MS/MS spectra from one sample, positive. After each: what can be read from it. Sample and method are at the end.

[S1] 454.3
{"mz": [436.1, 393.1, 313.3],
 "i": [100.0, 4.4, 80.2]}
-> Ion formula probably C21H45NO7P+. A better scan would help confirm this. Retention time: 2405 s. CE 35.

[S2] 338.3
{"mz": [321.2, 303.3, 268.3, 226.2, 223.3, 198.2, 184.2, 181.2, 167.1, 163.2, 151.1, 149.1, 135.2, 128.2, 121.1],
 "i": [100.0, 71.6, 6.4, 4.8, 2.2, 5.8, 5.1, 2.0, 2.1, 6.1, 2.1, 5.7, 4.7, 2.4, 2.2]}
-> Ion formula C22H44NO+; adduct and structure open. A better scan would help confirm this. Retention time: 2430 s. CE 35.

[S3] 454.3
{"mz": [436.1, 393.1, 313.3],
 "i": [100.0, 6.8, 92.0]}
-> Ion formula probably C21H45NO7P+. A better scan would help confirm this. Retention time: 2401 s. CE 35.

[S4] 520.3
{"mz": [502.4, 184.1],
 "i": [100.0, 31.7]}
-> Ion formula probably C26H51NO7P+. A better scan would help confirm this. Retention time: 2387 s. CE 35.

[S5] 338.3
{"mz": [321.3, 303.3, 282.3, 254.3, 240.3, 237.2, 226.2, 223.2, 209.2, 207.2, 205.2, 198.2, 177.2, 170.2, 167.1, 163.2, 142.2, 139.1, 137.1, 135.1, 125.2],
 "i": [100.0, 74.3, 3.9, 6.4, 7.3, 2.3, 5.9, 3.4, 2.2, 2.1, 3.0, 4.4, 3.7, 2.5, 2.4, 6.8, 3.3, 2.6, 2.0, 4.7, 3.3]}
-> Ion formula C22H44NO+; adduct and structure open. A better scan would help confirm this. Retention time: 2432 s. CE 35.

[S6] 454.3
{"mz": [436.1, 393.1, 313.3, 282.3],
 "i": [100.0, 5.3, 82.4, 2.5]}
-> Ion formula probably C21H45NO7P+. A better scan would help confirm this. Retention time: 2395 s. CE 35.

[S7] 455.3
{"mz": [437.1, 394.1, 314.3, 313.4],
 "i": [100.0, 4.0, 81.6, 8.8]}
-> Ion formula probably C21H45NO7P+. The selected precursor is its M+1 isotope peak. Retention time: 2399 s. CE 35.

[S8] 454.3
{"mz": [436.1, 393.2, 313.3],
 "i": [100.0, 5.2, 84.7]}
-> Ion formula probably C21H45NO7P+. A better scan would help confirm this. Retention time: 2391 s. CE 35.

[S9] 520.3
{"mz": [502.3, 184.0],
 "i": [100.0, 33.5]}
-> Ion formula probably C26H51NO7P+. A better scan would help confirm this. Retention time: 2386 s. CE 35.

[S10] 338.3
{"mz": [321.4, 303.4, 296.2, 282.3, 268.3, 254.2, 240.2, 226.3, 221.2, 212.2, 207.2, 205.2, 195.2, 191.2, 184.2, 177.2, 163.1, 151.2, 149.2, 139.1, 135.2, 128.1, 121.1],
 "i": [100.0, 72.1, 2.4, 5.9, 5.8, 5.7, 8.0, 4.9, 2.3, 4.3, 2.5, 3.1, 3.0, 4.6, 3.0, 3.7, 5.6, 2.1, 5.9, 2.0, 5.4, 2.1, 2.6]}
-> Ion formula C22H44NO+; adduct and structure open. A better scan would help confirm this. Retention time: 2425 s. CE 35.

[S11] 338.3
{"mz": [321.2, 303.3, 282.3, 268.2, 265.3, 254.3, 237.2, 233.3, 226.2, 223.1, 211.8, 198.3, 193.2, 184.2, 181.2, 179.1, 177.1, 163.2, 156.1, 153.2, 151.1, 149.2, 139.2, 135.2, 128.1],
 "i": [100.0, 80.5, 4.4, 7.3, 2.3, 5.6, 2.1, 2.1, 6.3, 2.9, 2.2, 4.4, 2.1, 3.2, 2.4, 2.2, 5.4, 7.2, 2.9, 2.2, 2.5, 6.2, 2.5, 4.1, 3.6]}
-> Ion formula C22H44NO+; adduct and structure open. A better scan would help confirm this. Retention time: 2434 s. CE 35.

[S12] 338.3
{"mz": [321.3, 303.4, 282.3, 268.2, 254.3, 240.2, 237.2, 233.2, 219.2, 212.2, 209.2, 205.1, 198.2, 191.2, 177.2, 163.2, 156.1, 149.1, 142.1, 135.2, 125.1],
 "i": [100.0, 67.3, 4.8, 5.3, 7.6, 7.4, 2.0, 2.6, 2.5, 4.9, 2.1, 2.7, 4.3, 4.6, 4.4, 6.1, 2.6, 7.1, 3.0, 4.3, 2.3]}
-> Ion formula C22H44NO+; adduct and structure open. A better scan would help confirm this. Retention time: 2429 s. CE 35.

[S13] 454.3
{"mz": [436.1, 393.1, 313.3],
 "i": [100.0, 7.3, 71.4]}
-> Ion formula probably C21H45NO7P+. A better scan would help confirm this. Retention time: 2400 s. CE 35.

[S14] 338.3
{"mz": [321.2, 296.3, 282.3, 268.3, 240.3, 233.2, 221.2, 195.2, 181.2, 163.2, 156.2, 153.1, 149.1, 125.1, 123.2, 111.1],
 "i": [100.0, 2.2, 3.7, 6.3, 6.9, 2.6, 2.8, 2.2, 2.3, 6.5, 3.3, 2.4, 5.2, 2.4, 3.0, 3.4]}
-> Ion formula C22H44NO+; adduct and structure open. A better scan would help confirm this. Retention time: 2427 s. CE 35.

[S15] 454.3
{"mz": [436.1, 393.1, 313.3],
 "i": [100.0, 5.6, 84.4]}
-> Ion formula probably C21H45NO7P+. A better scan would help confirm this. Retention time: 2403 s. CE 35.

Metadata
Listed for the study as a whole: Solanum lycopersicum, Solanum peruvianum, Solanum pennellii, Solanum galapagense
Instrument: LTQ-FT (Thermo Fisher Scientific)
This injection: cultivar: Furikoma; tissue: fruit; organism: Solanum lycopersicum
Project: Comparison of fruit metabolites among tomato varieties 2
